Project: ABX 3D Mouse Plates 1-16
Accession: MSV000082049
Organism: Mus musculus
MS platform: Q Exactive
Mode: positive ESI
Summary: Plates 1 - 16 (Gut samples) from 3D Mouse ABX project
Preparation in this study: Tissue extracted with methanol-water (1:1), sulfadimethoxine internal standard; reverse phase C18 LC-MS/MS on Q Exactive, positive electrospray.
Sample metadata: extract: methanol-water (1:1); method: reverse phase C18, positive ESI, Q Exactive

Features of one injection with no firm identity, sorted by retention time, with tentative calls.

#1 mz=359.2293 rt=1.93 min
MZ 70.065 relInt 13 id C4H8N+
MZ 72.081 relInt 41 id C4H10N+
MZ 83.061 relInt 27 id C4H7N2+
MZ 86.097 relInt 100 id C5H12N+
MZ 132.102 relInt 68 id C6H14NO2+
MZ 182.129 relInt 70 id C9H16N3O+
MZ 183.113 relInt 87 id C9H15N2O2+
MZ 200.140 relInt 35 id C9H18N3O2+
MZ 210.124 relInt 31 id C10H16N3O2+
MZ 341.219 relInt 30 id C16H29N4O4+
Tentatively Gln-Val-Leu, CC(C)CC(NC(=O)C(NC(=O)C(N)CCC(N)=O)C(C)C)C(=O)O or a related isomer (C16H30N4O5, [M+H]+).
Structure candidates for C16H30N4O5 [M+H]+, most likely first: Gln-Val-Leu, CC(C)CC(NC(=O)C(NC(=O)C(N)CCC(N)=O)C(C)C)C(=O)O (33%); Gln-Val-Ile, CCC(C)C(NC(=O)C(NC(=O)C(N)CCC(N)=O)C(C)C)C(=O)O (12%); other (55%)

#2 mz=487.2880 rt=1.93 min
MZ 70.066 relInt 8 id C4H8N+
MZ 72.081 relInt 22 id C4H10N+
MZ 86.096 relInt 48 id C5H12N+
MZ 141.065 relInt 17
MZ 169.060 relInt 23 id C7H9N2O3+
MZ 186.088 relInt 100 id C7H12N3O3+
MZ 187.092 relInt 7
MZ 254.150 relInt 7 id C12H20N3O3+
MZ 299.171 relInt 43
MZ 343.124 relInt 7
C21H39N6O7+; most likely C21H38N6O7 as [M+H]+. No structure assigned. A better scan would help confirm this.

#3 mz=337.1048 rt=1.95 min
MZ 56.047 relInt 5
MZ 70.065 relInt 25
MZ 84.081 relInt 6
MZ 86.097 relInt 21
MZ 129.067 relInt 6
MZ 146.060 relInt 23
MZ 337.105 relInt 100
By mass alone: 129.067 C5H9N2O2+, 86.097 C5H12N+, 84.081 C5H10N+, 70.065 C4H8N+. Possible markers: 86.097 (leucine or isoleucine immonium), 84.081 (lysine or pipecolate immonium), 70.065 (proline immonium). Ranked ion formulas (unconfirmed): C16H13N6O3+ 0.21. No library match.
